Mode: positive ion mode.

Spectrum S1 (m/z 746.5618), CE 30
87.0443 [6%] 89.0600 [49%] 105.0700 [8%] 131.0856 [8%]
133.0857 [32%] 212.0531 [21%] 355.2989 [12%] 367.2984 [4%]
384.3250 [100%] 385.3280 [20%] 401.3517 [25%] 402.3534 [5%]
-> Ion formula probably C37H80NO13+. The call may need more than this one scan. Estimated probability 0.72. The spectrum may be mixed. Retention time: 10.1 min.
Peak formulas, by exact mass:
87.0443: C4H7O2+
89.0600: C4H9O2+
105.0700: C8H9+
131.0856: C10H11+
133.0857: C6H13O3+
355.2989: C25H39O+
Possible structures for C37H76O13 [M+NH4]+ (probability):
CCCCCCCCCCCCCOCCOCCOCCOCCOCCOCCOCCOCCOCCOCCOCCOCCO, p=0.20
none of these, p=0.80

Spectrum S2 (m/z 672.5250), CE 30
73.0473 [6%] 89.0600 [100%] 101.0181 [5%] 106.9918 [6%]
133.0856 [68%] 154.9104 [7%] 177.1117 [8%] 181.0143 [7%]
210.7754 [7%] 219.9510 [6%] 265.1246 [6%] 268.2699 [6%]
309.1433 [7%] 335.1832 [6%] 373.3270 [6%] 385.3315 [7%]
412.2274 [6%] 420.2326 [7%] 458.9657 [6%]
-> Ion formula probably C34H74NO11+. This scan alone may not settle the call. Estimated probability 0.73. Retention time: 10.1 min.
Peak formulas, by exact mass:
89.0600: C4H9O2+
133.0856: C6H13O3+
177.1117: C8H17O4+
181.0143: C8H5O5+
Possible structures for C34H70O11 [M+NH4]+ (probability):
CCCCCCCCCCCCCCOCCOCCOCCOCCOCCOCCOCCOCCOCCOCCO, p=0.18
CCCCCCCOCCOCCOCCOCCOCCOCCOCCOCCOCCOCCOCCCCCCC, p=0.03
CCCCCCCCOCCOCCOCCOCCOCCOCCOCCOCCOCCOCCOCCCCCC, p=0.03
none of these, p=0.76

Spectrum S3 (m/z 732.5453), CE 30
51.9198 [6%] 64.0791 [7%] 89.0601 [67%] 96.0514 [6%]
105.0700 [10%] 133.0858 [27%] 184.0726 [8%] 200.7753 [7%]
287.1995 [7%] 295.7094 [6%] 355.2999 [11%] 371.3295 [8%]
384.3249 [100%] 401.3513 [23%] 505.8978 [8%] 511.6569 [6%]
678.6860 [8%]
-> Ion formula probably C36H78NO13+. The call may need more than this one scan. Estimated probability 0.72. The spectrum may be mixed. Retention time: 10.1 min.
Peak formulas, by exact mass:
89.0601: C4H9O2+
105.0700: C8H9+
133.0858: C6H13O3+
355.2999: C25H39O+

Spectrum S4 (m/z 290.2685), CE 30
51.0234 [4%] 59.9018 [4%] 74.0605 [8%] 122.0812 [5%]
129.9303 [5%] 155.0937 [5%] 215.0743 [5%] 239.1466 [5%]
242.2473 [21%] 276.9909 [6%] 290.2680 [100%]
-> Ion formula probably C16H36NO3+. This scan alone may not settle the call. Estimated probability 0.80. Retention time: 10.1 min.
Peak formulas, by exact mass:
51.0234: C4H3+
74.0605: C3H8NO+
122.0812: C4H12NO3+
242.2473: C15H32NO+ (CH4O2 lost)
290.2680: precursor

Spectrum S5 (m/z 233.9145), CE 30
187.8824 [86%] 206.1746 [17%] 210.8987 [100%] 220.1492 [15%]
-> Likely inorganic or metal-containing ion. Estimated probability 0.65. The spectrum may be mixed. Retention time: 10.1 min.

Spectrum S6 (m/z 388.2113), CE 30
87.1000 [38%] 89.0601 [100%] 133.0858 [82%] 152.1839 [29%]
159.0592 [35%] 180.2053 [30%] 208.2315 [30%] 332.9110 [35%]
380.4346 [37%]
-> Ion formula probably C22H30NO5+. Much of the strong signal is not assigned to this ion. Retention time: 10.1 min.

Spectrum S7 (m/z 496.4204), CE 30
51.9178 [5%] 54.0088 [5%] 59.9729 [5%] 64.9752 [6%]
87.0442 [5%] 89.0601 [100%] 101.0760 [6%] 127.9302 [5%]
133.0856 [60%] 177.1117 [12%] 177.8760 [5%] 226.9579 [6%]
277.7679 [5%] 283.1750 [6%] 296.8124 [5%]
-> C26H58NO7+; most likely C26H54O7 as [M+NH4]+. No structure assigned. Estimated probability 0.87. Retention time: 10.1 min.
Peak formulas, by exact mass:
87.0442: C4H7O2+
283.1750: C12H27O7+
Possible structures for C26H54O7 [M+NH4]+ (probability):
3,6,9,12,15,18-Hexaoxadotriacontan-1-ol, CCCCCCCCCCCCCCOCCOCCOCCOCCOCCOCCO, p=0.30
CCCCCCCCCCCCC(C)OCCOCCOCCOCCOCCOCCO (in silico), p=0.07
none of these, p=0.63

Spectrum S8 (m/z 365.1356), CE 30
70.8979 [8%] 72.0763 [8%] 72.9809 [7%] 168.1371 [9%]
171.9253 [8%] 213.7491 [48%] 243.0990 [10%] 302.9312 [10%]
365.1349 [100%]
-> Ion formula probably C20H22NaO5+. Another ion of the same compound would help confirm this. Retention time: 10.1 min.

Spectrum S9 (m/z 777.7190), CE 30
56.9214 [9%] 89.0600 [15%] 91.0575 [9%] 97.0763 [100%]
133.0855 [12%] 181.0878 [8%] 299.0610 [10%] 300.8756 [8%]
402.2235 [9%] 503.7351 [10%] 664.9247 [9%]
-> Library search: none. Formula: undetermined. Fragments with one fitting formula: 97.0763 C5H9N2+, 89.0600 C4H9O2+. Retention time: 10.1 min.

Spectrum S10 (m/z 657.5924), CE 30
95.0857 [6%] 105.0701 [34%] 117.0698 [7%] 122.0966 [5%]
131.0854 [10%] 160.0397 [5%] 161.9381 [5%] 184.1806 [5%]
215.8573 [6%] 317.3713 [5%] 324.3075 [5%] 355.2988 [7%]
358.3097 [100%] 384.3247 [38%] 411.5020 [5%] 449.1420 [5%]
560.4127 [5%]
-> Ion formula probably C42H77N2O3+. Retention time: 10.2 min.

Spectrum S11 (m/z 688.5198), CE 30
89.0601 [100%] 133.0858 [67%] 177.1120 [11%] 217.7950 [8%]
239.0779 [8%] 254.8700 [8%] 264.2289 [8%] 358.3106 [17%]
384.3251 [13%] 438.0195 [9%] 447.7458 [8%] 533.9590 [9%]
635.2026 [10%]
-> C34H74NO12+; most likely C34H70O12 as [M+NH4]+. No structure assigned. Class: Organooxygen compounds. This scan alone may not settle the call. Estimated probability 0.83. Retention time: 10.2 min.
Peak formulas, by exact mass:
89.0601: C4H9O2+
133.0858: C6H13O3+
177.1120: C8H17O4+
358.3106: C24H40NO+
Possible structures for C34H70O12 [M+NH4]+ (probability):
CCCCCCCCCCCCOCCOCCOCCOCCOCCOCCOCCOCCOCCOCCOCCO, p=0.29
CCCCCCCCCCC(C)OCCOCCOCCOCCOCCOCCOCCOCCOCCOCCOCCO (in silico), p=0.03
none of these, p=0.68

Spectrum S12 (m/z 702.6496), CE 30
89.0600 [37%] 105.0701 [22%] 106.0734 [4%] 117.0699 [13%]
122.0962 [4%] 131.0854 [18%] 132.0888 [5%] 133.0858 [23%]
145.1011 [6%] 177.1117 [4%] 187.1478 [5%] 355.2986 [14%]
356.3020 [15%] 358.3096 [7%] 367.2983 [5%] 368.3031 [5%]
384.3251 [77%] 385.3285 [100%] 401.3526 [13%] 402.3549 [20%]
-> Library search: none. Formula: undetermined. Fragments with one fitting formula: 145.1011 C11H13+, 133.0858 C6H13O3+, 131.0854 C10H11+, 117.0699 C9H9+, 105.0701 C8H9+, 89.0600 C4H9O2+. The spectrum may be mixed. Retention time: 10.2 min.

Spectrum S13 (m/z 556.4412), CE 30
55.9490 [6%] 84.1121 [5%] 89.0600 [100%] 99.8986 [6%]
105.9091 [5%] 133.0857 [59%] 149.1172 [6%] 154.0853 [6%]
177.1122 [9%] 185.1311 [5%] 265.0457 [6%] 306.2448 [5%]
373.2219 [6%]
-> Tentatively Octaethylene glycol monododecyl ether, CCCCCCCCCCCCOCCOCCOCCOCCOCCOCCOCCOCCO or a related isomer (C28H58O9, [M+NH4]+). Class: Organooxygen compounds. Estimated probability 0.52. Retention time: 10.2 min.
Peak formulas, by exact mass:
89.0600: C4H9O2+
133.0857: C6H13O3+
149.1172: C7H17O3+
177.1122: C8H17O4+
Possible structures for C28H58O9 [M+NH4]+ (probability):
Octaethylene glycol monododecyl ether, CCCCCCCCCCCCOCCOCCOCCOCCOCCOCCOCCOCCO, p=0.44
none of these, p=0.56

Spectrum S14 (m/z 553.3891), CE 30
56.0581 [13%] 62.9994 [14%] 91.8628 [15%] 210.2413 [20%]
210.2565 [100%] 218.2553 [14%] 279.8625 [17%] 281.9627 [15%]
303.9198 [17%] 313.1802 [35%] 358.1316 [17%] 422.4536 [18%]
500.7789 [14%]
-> The ion is C30H58NaO5S+. Another ion of the same compound would help confirm this. Much of the strong signal is not assigned to this ion. Retention time: 10.2 min.

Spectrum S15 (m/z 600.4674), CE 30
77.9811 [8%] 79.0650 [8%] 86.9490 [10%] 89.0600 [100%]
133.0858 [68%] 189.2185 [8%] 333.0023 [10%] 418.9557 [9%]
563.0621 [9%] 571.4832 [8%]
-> Tentatively Polidocanol, CCCCCCCCCCCCOCCOCCOCCOCCOCCOCCOCCOCCOCCO or a related isomer (C30H62O10, [M+NH4]+). Class: Organooxygen compounds. Estimated probability 0.56. Retention time: 10.2 min.
Peak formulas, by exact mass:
89.0600: C4H9O2+
133.0858: C6H13O3+
Possible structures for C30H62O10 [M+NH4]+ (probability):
Polidocanol, CCCCCCCCCCCCOCCOCCOCCOCCOCCOCCOCCOCCOCCO, p=0.56
CCCCCCCOCCOCCOCCOCCOCCOCCOCCOCCOCCOCCCCC, p=0.10
CCCCCCOCCOCCOCCOCCOCCOCCOCCOCCOCCOCCCCCC, p=0.10
CCCCCCCCOCCOCCOCCOCCOCCOCCOCCOCCOCCOCCCC, p=0.04
none of these, p=0.20

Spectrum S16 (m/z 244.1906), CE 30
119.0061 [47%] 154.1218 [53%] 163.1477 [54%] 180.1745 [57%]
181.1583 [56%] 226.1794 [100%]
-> The ion is C13H26NO3+. Estimated probability 0.99. Retention time: 10.2 min.
Peak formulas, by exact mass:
154.1218: C9H16NO+ (C4H10O2 lost)
163.1477: C12H19+ (CH7NO3 lost)
180.1745: C12H22N+ (CH2O2 + H2O lost)
181.1583: C12H21O+ (CH5NO2 lost)

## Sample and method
Mass spectrometer: Thermo Q Exactive HF-X Orbitrap
Preparation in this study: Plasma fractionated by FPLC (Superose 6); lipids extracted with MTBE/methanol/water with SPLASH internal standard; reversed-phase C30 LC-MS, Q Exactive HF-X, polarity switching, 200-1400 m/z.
Method: reversed phase C30, polarity switching
Run type: pooled QC
Sample: chromatography: Reversed phase; Thermo Accucore C30 (150 x 2.1 mm, 2.6 µm); sample source: Plasma VLDL Fraction; material: Blood (plasma)
Title: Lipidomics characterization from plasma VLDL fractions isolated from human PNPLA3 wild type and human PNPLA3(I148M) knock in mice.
